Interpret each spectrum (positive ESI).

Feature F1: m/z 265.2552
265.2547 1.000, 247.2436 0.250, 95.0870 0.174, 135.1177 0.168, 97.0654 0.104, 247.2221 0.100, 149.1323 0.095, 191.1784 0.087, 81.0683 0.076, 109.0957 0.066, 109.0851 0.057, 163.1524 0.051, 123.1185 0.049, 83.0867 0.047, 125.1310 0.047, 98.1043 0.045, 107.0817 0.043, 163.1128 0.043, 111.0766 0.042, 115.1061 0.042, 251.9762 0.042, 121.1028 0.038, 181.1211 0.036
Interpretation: Mass differences fit H2O to 247.2436. RT = 464 s

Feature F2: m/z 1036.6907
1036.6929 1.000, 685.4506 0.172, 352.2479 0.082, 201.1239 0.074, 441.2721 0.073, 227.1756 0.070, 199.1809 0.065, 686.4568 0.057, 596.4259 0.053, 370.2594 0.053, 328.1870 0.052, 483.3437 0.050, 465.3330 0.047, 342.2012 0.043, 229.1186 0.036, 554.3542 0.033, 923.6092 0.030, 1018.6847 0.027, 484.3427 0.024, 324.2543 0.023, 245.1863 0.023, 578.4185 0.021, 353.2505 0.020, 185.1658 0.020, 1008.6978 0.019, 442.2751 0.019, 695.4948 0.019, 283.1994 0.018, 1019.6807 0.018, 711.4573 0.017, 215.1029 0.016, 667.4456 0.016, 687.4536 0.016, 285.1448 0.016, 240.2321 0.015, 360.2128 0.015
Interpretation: Mass differences fit CO to 1008.6978. Fragments: 352.2479 C20H34NO4+, 324.2543 C19H34NO3+, 245.1863 C12H25N2O3+, 227.1756 C12H23N2O2+, 201.1239 C9H17N2O3+, 199.1809 C11H23N2O+. Likely formula C53H93N7O13 ([M+H]+, ion C53H94N7O13+). Estimated probability 0.97. RT = 460 s.
Chance of each structure for C53H93N7O13 [M+H]+: Surfactin C, CC(C)CCCCCCCCCC1CC(O)=NC(CCC(=O)O)C(O)=NC(CC(C)C)C(O)=NC(CC(C)C)C(O)=NC(C(C)C)C(O)=NC(CC(=O)O)C(O)=NC(CC(C)C)C(O)=NC(CC(C)C)C(=O)O1 0.11 | CCCCCCCCCCCCC1CC(=O)NC(CCC(=O)O)C(=O)NC(CC(C)C)C(=O)NC(CC(C)C)C(=O)NC(C(C)C)C(=O)NC(CC(=O)O)C(=O)NC(CC(C)C)C(=O)NC(CC(C)C)C(=O)O1 0.11 | CCC(C)CCCCCCCCC1CC(O)=NC(CCC(=O)O)C(O)=NC(CC(C)C)C(O)=NC(CC(C)C)C(O)=NC(C(C)C)C(O)=NC(CC(=O)O)C(O)=NC(CC(C)C)C(O)=NC(CC(C)C)C(=O)O1 0.06 | CC(C)CCCCCCCCCCC1OC(=O)C(CC(C)C)NC(=O)C(CC(C)C)NC(=O)C(CC(=O)O)NC(=O)C(C(C)C)NC(=O)C(CC(C)C)NC(=O)C(CC(C)C)NC(=O)C(CCC(=O)O)NC1=O 0.04 | something else 0.68

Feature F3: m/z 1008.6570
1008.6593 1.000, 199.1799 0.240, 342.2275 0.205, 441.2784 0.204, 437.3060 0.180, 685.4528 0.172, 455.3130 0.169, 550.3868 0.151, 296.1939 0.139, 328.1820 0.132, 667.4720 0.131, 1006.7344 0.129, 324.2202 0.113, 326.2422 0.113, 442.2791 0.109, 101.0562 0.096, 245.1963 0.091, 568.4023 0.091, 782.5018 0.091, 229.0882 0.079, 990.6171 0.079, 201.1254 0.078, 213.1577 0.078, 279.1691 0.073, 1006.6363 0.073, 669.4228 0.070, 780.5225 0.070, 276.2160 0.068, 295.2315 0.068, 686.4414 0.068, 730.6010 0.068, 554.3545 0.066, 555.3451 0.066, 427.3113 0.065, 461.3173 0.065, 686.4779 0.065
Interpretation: Fragments: 441.2784 C31H37O2+, 437.3060 C29H41O3+, 328.1820 C10H26N5O7+, 199.1799 C11H23N2O+. Likely formula C51H89N7O13 ([M+H]+, ion C51H90N7O13+). Class: Peptidomimetics. Estimated probability 0.74. RT = 431 s.
Chance of each structure for C51H89N7O13 [M+H]+: Surfactin A, CC(C)CCCCCCCC1CC(=O)NC(CCC(=O)O)C(=O)NC(CC(C)C)C(=O)NC(CC(C)C)C(=O)NC(C(C)C)C(=O)NC(CC(=O)O)C(=O)NC(CC(C)C)C(=O)NC(CC(C)C)C(=O)O1 0.30 | CCC(C)CCCCCCC1CC(=O)NC(CCC(=O)O)C(=O)NC(CC(C)C)C(=O)NC(CC(C)C)C(=O)NC(C(C)C)C(=O)NC(CC(=O)O)C(=O)NC(CC(C)C)C(=O)NC(CC(C)C)C(=O)O1 0.08 | something else 0.62

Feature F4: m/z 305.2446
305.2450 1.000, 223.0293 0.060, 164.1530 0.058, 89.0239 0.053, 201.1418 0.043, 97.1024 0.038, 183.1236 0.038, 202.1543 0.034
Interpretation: The ion is C18H34NaO2+. This ion alone may not settle the call. RT = 458 s

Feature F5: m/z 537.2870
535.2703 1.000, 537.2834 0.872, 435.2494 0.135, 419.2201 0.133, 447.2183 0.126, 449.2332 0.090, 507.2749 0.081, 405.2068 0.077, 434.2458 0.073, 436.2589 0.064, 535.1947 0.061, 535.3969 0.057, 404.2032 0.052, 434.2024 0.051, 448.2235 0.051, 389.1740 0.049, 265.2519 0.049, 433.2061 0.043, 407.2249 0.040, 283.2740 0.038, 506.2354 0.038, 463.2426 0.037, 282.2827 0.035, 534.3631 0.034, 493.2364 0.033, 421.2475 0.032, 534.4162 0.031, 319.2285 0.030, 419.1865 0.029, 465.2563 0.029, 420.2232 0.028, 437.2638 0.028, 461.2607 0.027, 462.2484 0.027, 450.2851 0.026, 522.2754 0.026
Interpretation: The ion is C33H37N4O3+. A better scan would help confirm this. RT = 457 s

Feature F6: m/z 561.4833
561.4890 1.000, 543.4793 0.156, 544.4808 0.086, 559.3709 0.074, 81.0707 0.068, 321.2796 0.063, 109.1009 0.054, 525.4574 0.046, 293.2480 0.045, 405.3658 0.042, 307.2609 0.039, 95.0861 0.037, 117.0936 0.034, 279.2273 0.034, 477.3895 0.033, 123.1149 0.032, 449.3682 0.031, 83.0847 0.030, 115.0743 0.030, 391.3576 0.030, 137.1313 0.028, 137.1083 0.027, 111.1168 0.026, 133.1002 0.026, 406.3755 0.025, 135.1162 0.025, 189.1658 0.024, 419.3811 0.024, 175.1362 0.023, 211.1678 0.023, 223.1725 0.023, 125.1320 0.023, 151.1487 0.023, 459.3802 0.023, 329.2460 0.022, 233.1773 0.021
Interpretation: Small ions: 111.1168 C8H15+, 109.1009 C8H13+, 95.0861 C7H11+. RT = 438 s

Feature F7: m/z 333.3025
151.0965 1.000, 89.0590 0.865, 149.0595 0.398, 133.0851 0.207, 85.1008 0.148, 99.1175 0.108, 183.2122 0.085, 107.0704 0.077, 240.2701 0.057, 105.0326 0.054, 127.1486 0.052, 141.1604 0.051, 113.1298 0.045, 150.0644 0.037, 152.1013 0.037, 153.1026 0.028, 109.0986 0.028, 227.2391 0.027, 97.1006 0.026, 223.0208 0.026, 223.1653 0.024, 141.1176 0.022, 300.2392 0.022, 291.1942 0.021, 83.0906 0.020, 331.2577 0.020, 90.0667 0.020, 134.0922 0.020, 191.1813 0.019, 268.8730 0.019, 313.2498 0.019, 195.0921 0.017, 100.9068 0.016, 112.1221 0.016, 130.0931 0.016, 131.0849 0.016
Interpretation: Small ions: 127.1486 C9H19+, 107.0704 C4H11O3+, 85.1008 C6H13+. RT = 409 s

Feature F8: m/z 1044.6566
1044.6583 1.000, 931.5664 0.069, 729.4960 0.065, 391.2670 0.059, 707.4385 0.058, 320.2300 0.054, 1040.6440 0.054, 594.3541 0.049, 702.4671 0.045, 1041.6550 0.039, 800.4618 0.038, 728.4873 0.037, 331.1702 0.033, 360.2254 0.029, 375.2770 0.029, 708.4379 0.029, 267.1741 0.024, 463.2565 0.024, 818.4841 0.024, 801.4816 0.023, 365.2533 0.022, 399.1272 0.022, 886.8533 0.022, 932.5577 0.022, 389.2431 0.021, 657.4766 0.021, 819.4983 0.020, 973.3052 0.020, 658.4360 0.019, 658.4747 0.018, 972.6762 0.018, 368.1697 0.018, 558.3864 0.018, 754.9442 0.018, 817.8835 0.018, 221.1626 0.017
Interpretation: Peaks explained: 931.5664 C49H79N4O13+, 800.4618 C36H67N5NaO13+. [M+Na]+ of C52H91N7O13; probably Surfactin B, CC(C)CCCCCCCCC1CC(=O)NC(CCC(=O)O)C(=O)NC(CC(C)C)C(=O)NC(CC(C)C)C(=O)NC(C(C)C)C(=O)NC(CC(=O)O)C(=O)NC(CC(C)C)C(=O)NC(CC(C)C)C(=O)O1 or a near isomer. Class: Peptidomimetics. Estimated probability 0.83. RT = 447 s.
Chance of each structure for C52H91N7O13 [M+Na]+: Surfactin B, CC(C)CCCCCCCCC1CC(=O)NC(CCC(=O)O)C(=O)NC(CC(C)C)C(=O)NC(CC(C)C)C(=O)NC(C(C)C)C(=O)NC(CC(=O)O)C(=O)NC(CC(C)C)C(=O)NC(CC(C)C)C(=O)O1 0.18 | CCC(C)C1NC(=O)C(CC(C)C)NC(=O)C(CC(=O)O)NC(=O)C(C(C)C)NC(=O)C(CC(C)C)NC(=O)C(CC(C)C)NC(=O)C(CCC(=O)O)NC(=O)CC(CCCCCCCCC(C)C)OC1=O 0.13 | Surfactin, CCCCCCCCCCCC1CC(=O)NC(CCC(=O)O)C(=O)NC(CC(C)C)C(=O)NC(CC(C)C)C(=O)NC(C(C)C)C(=O)NC(CC(=O)O)C(=O)NC(CC(C)C)C(=O)NC(CC(C)C)C(=O)O1 0.09 | CCC(C)CCCCCCCC1CC(=O)NC(CCC(=O)O)C(=O)NC(CC(C)C)C(=O)NC(CC(C)C)C(=O)NC(C(C)C)C(=O)NC(CC(=O)O)C(=O)NC(CC(C)C)C(=O)NC(CC(C)C)C(=O)O1 0.09 | CCCC1NC(=O)C(CC(=O)O)NC(=O)C(C(C)C)NC(=O)C(CC(C)C)NC(=O)C(CC(C)C)NC(=O)C(CCC(=O)O)NC(=O)CC(CCCCCCCCCC(C)C)OC(=O)C(CC(C)C)NC1=O 0.04 | something else 0.47

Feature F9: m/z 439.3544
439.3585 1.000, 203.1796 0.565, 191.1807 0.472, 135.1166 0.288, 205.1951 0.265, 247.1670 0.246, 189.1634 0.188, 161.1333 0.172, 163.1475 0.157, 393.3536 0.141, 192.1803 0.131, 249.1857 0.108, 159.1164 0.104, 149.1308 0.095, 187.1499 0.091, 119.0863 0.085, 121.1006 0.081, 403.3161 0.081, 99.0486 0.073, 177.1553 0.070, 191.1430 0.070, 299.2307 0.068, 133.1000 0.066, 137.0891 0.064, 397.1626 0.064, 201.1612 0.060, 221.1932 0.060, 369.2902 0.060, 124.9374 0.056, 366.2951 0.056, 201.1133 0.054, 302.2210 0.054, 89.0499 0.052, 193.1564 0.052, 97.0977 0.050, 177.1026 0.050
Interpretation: Small ions: 163.1475 C12H19+, 159.1164 C12H15+, 135.1166 C10H15+. RT = 421 s

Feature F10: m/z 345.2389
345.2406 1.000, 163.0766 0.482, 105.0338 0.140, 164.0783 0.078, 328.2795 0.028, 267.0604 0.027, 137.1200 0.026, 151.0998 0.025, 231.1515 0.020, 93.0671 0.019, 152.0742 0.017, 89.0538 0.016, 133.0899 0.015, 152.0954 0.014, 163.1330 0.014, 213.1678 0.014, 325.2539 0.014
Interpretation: Tentative composition C20H34NaO3+. A better scan would help confirm this. RT = 428 s

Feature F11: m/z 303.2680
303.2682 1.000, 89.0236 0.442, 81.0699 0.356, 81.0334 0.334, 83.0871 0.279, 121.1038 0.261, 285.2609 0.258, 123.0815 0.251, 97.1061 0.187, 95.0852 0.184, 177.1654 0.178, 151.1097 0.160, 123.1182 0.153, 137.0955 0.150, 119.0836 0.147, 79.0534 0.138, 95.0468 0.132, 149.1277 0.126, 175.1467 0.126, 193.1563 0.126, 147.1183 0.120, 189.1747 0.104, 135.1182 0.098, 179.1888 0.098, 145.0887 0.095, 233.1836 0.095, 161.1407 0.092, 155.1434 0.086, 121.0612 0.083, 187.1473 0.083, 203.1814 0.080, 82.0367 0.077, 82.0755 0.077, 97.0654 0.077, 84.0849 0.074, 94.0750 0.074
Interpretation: Main product ions: 155.1434 C10H19O+, 137.0955 C9H13O+, 95.0852 C7H11+, 81.0699 C6H9+, 81.0334 C5H5O+, 79.0534 C6H7+. Tentative composition C21H35O+. RT = 436 s

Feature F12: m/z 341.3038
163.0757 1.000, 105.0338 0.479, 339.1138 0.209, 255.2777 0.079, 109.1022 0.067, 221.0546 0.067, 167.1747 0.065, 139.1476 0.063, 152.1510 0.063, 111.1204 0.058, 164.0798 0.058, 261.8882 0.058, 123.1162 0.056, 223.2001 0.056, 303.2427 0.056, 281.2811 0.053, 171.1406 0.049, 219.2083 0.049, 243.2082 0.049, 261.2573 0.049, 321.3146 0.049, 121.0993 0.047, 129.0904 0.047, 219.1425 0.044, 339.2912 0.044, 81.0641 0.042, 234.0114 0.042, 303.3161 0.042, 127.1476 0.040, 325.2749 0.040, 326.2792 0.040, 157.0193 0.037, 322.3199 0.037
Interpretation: The ion is C21H41O3+. A better scan would help confirm this. RT = 450 s

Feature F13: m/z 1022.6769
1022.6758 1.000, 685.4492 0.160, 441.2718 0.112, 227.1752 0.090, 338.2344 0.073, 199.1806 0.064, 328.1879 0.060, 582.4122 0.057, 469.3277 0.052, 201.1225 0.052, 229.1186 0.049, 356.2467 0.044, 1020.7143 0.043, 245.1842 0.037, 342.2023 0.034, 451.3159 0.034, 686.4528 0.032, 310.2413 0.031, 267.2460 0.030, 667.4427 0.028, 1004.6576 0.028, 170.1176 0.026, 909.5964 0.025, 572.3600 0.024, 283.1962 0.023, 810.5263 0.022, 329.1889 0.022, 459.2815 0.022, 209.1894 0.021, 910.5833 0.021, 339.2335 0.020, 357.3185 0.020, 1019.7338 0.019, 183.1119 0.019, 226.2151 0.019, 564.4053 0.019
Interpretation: Likely formula C52H91N7O13 ([M+H]+, ion C52H92N7O13+). Class: Peptidomimetics. Estimated probability 0.96. RT = 447 s.
Chance of each structure for C52H91N7O13 [M+H]+: Surfactin B, CC(C)CCCCCCCCC1CC(=O)NC(CCC(=O)O)C(=O)NC(CC(C)C)C(=O)NC(CC(C)C)C(=O)NC(C(C)C)C(=O)NC(CC(=O)O)C(=O)NC(CC(C)C)C(=O)NC(CC(C)C)C(=O)O1 0.09 | CCC(C)C1NC(=O)C(CC(C)C)NC(=O)C(CC(=O)O)NC(=O)C(C(C)C)NC(=O)C(CC(C)C)NC(=O)C(CC(C)C)NC(=O)C(CCC(=O)O)NC(=O)CC(CCCCCCCCC(C)C)OC1=O 0.05 | Surfactin, CCCCCCCCCCCC1CC(=O)NC(CCC(=O)O)C(=O)NC(CC(C)C)C(=O)NC(CC(C)C)C(=O)NC(C(C)C)C(=O)NC(CC(=O)O)C(=O)NC(CC(C)C)C(=O)NC(CC(C)C)C(=O)O1 0.05 | something else 0.81

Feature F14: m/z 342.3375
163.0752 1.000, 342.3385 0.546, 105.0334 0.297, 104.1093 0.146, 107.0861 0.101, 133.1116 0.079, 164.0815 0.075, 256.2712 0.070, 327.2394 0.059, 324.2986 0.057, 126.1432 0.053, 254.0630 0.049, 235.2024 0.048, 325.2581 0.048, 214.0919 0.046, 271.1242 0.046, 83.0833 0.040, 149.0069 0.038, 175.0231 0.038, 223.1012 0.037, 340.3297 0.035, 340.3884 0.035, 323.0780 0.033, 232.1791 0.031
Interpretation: The ion is C21H44NO2+. A better scan would help confirm this. RT = 437 s

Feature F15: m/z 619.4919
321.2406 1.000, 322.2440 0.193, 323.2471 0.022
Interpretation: Tentative composition C36H68NaO6+. Estimated probability 0.82. RT = 394 s

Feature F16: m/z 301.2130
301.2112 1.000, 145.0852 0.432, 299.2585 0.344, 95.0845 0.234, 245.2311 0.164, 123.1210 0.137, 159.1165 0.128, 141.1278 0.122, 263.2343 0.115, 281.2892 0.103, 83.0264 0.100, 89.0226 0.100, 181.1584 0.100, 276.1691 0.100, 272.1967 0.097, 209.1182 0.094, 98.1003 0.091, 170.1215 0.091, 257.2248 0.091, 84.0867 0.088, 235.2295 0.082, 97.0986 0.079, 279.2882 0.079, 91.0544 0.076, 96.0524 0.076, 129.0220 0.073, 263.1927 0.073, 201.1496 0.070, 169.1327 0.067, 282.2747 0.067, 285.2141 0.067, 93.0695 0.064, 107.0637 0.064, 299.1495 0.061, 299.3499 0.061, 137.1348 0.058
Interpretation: Small ions: 141.1278 C9H17O+, 93.0695 C7H9+, 91.0544 C7H7+. Possible markers: 91.0544 (benzyl or tropylium). RT = 412 s

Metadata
Organism or sample type: Homo sapiens
Instrument: maXis
Sample metadata: material: feces
Study: Danone fermentation study
Repository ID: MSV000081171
